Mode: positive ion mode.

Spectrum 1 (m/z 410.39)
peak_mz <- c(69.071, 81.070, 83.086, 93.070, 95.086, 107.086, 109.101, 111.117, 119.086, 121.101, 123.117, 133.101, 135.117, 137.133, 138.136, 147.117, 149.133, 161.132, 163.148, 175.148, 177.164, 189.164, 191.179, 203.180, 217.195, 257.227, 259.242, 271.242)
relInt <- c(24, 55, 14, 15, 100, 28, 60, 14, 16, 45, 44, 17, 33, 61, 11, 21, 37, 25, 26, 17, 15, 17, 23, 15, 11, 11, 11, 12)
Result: Small ions: 163.148 C12H19+, 161.132 C12H17+, 149.133 C11H17+, 137.133 C10H17+, 119.086 C9H11+, 111.117 C8H15+, 109.101 C8H13+, 107.086 C8H11+, 95.086 C7H11+, 93.070 C7H9+, 83.086 C6H11+, 81.070 C6H9+, 69.071 C5H9+. Retention time: 622 s.

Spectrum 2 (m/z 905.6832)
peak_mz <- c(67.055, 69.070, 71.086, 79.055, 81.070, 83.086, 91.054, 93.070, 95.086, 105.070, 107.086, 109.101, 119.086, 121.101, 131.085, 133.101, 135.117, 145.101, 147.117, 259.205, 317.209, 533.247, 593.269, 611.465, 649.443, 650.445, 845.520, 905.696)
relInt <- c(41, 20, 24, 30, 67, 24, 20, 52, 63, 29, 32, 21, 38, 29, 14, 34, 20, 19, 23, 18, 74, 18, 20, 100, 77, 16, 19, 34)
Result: Small ions: 131.085 C10H11+, 119.086 C9H11+, 109.101 C8H13+, 107.086 C8H11+, 105.070 C8H9+, 95.086 C7H11+, 93.070 C7H9+, 91.054 C7H7+, 83.086 C6H11+, 81.070 C6H9+, 79.055 C6H7+, 71.086 C5H11+, 69.070 C5H9+, 67.055 C5H7+. Retention time: 623 s.

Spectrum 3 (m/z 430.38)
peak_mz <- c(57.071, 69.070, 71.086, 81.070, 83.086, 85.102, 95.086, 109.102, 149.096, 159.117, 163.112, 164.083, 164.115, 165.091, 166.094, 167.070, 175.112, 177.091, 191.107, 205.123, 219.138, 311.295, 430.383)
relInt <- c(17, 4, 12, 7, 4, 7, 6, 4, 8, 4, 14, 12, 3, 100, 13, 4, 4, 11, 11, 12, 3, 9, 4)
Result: Small ions: 163.112 C11H15O+, 149.096 C10H13O+, 95.086 C7H11+, 85.102 C6H13+, 81.070 C6H9+, 71.086 C5H11+. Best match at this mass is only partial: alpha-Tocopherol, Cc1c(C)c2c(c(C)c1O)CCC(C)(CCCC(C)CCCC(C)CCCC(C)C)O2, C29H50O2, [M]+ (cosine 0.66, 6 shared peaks). Retention time: 622 s.

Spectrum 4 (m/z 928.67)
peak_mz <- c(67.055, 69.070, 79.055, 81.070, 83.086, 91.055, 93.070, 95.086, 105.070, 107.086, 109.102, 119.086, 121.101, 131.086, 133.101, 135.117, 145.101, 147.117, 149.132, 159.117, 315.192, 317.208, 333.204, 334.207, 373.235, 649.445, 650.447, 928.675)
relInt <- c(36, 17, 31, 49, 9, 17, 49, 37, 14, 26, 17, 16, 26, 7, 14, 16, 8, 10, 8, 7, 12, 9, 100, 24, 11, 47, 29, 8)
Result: Ion formula probably C57H92NaO8+. Retention time: 617 s.

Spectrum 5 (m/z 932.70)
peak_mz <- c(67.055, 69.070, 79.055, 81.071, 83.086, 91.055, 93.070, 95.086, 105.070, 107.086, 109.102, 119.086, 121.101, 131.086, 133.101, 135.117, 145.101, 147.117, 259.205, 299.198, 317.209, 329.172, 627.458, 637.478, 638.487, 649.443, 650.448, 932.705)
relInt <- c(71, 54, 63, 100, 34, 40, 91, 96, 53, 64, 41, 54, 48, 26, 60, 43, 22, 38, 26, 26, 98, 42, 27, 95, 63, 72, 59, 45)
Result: Ion formula probably C57H96NaO8+. Retention time: 622 s.

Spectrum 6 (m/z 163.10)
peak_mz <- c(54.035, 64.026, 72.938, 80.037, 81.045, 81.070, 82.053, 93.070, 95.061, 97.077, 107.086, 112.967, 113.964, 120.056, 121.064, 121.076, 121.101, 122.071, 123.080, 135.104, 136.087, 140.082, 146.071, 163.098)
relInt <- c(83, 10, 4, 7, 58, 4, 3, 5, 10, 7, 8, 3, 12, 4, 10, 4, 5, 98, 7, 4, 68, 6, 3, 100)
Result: Small ions: 122.071 C6H8N3+, 107.086 C8H11+, 95.061 C5H7N2+, 81.045 C4H5N2+. Retention time: 617 s.

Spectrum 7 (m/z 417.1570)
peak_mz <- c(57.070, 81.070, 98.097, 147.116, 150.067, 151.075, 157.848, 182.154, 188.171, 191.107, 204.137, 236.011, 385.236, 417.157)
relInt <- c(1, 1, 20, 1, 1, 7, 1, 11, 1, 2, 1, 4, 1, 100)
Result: Small ions: 98.097 C6H12N+, 81.070 C6H9+. Retention time: 617 s.

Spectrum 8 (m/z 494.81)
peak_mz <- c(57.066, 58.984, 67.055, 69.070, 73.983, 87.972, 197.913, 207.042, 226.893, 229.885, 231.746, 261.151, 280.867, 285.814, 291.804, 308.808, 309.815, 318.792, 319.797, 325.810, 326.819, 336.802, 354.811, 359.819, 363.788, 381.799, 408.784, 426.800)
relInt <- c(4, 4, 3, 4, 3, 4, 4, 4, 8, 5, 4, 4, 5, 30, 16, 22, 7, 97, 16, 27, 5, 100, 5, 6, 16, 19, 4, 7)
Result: Likely inorganic or metal-containing ion. Estimated probability 0.80. Retention time: 624 s.

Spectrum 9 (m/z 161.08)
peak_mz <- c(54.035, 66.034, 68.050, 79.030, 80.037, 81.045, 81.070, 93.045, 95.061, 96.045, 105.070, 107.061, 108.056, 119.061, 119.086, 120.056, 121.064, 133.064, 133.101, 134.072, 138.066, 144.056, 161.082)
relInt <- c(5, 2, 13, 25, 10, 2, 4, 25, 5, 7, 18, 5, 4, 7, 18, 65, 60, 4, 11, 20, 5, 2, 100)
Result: Small ions: 108.056 C5H6N3+, 107.061 C6H7N2+, 96.045 C5H6NO+, 95.061 C5H7N2+, 93.045 C5H5N2+, 81.070 C6H9+, 79.030 C4H3N2+, 68.050 C4H6N+, 54.035 C3H4N+. Retention time: 616 s.

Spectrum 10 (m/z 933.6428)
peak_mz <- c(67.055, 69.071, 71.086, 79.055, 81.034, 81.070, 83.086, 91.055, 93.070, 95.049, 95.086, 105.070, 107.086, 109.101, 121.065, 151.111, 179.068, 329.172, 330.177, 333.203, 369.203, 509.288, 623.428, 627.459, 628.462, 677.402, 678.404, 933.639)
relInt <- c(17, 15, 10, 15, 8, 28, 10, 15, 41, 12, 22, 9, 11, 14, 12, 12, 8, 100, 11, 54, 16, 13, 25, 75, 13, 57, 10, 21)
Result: Small ions: 121.065 C8H9O+, 109.101 C8H13+, 107.086 C8H11+, 105.070 C8H9+, 95.086 C7H11+, 95.049 C6H7O+, 93.070 C7H9+, 91.055 C7H7+, 83.086 C6H11+, 81.070 C6H9+, 81.034 C5H5O+, 79.055 C6H7+, 71.086 C5H11+, 69.071 C5H9+, 67.055 C5H7+. Retention time: 618 s.

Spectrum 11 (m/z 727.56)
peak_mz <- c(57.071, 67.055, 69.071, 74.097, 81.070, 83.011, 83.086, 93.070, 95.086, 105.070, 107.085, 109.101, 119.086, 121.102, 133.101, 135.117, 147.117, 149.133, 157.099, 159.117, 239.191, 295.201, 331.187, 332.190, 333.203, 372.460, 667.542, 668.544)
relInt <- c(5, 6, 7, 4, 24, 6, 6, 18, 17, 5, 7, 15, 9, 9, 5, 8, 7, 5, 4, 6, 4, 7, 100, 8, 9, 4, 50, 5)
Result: Small ions: 159.117 C12H15+, 119.086 C9H11+, 109.101 C8H13+, 107.085 C8H11+, 105.070 C8H9+, 95.086 C7H11+, 93.070 C7H9+, 83.086 C6H11+, 81.070 C6H9+, 69.071 C5H9+, 67.055 C5H7+. Retention time: 616 s.

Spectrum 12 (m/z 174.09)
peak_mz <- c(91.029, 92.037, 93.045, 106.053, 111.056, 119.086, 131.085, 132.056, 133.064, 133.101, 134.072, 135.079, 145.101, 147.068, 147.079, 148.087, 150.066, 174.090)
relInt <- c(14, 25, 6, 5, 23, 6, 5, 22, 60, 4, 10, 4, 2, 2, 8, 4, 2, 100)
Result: Small ions: 134.072 C7H8N3+, 132.056 C7H6N3+, 131.085 C10H11+, 119.086 C9H11+. Retention time: 620 s.

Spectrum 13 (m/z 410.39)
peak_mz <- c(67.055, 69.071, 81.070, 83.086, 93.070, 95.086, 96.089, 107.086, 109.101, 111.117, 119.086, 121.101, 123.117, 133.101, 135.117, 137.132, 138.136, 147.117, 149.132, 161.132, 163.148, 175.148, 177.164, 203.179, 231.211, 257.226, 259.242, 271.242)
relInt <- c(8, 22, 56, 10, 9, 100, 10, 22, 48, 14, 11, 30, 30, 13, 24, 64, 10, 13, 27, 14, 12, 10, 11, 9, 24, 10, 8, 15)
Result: Small ions: 163.148 C12H19+, 161.132 C12H17+, 149.132 C11H17+, 137.132 C10H17+, 119.086 C9H11+, 111.117 C8H15+, 109.101 C8H13+, 107.086 C8H11+, 95.086 C7H11+, 93.070 C7H9+, 83.086 C6H11+, 81.070 C6H9+, 69.071 C5H9+, 67.055 C5H7+. Retention time: 617 s.

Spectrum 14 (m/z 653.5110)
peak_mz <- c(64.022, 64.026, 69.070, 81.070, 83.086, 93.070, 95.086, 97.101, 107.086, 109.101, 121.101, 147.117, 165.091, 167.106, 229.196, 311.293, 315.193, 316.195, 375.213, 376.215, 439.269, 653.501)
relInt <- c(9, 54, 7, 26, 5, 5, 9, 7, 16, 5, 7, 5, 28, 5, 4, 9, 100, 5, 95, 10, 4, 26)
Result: Small ions: 109.101 C8H13+, 107.086 C8H11+, 97.101 C7H13+, 95.086 C7H11+, 93.070 C7H9+, 81.070 C6H9+, 69.070 C5H9+. Retention time: 623 s.

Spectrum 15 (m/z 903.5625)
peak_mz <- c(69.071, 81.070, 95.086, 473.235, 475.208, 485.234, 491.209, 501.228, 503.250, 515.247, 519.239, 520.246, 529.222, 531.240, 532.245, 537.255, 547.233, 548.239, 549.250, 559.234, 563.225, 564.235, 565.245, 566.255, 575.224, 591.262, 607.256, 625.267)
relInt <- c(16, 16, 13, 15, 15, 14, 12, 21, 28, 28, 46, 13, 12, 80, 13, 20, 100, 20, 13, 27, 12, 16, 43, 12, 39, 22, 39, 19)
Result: Small ions: 95.086 C7H11+, 81.070 C6H9+, 69.071 C5H9+. Retention time: 620 s.

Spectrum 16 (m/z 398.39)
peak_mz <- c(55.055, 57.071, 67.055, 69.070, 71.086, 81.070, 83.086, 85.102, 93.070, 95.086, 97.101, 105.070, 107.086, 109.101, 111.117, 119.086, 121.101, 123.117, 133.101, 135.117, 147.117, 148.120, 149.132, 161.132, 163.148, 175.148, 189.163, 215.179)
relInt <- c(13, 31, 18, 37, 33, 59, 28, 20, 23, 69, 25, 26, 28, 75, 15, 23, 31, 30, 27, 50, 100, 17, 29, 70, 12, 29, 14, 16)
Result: Small ions: 163.148 C12H19+, 161.132 C12H17+, 149.132 C11H17+, 119.086 C9H11+, 111.117 C8H15+, 109.101 C8H13+, 107.086 C8H11+, 105.070 C8H9+, 97.101 C7H13+, 95.086 C7H11+, 93.070 C7H9+, 85.102 C6H13+, 83.086 C6H11+, 81.070 C6H9+, 71.086 C5H11+, 69.070 C5H9+, 67.055 C5H7+, 57.071 C4H9+, 55.055 C4H7+. Retention time: 620 s.

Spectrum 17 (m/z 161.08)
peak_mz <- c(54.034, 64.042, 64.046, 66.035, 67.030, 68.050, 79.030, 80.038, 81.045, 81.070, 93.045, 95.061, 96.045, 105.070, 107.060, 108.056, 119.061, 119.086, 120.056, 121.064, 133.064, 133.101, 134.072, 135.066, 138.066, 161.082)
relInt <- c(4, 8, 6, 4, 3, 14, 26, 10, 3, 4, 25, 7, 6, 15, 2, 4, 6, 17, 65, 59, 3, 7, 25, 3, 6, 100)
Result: Small ions: 108.056 C5H6N3+, 96.045 C5H6NO+, 95.061 C5H7N2+, 93.045 C5H5N2+, 81.070 C6H9+, 81.045 C4H5N2+, 79.030 C4H3N2+, 68.050 C4H6N+, 67.030 C3H3N2+, 66.035 C4H4N+, 54.034 C3H4N+. Retention time: 622 s.

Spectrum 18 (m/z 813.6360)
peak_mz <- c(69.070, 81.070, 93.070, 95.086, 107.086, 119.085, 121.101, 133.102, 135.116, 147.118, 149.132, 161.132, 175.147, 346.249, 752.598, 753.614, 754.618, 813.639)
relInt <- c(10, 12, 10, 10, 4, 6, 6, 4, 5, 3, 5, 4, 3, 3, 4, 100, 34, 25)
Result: Small ions: 119.085 C9H11+, 95.086 C7H11+, 93.070 C7H9+, 81.070 C6H9+, 69.070 C5H9+. Retention time: 624 s.

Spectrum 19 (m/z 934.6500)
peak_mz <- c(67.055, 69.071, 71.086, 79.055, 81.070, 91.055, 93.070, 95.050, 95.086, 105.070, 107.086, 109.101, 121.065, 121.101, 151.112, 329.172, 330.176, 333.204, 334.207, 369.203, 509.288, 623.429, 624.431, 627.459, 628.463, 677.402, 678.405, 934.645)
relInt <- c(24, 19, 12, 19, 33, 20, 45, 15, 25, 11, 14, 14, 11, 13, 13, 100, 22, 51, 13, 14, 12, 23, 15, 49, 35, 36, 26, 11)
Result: Likely formula C55H90O10 ([M+Na]+, ion C55H90NaO10+). What was isolated is the M+1 isotope of that ion. Estimated probability 0.78. Retention time: 618 s.

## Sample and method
Source: Euphorbiaceae
MS platform: Q-Exactive Plus
Preparation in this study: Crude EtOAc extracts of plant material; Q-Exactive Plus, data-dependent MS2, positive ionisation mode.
Method: Q-Exactive Plus, ddMS2, positive mode
Material: plant crude extract
Setting: New Caledonia
Extract: ethyl acetate
Title: New Caledonian Euphorbiaceae part1
Accession: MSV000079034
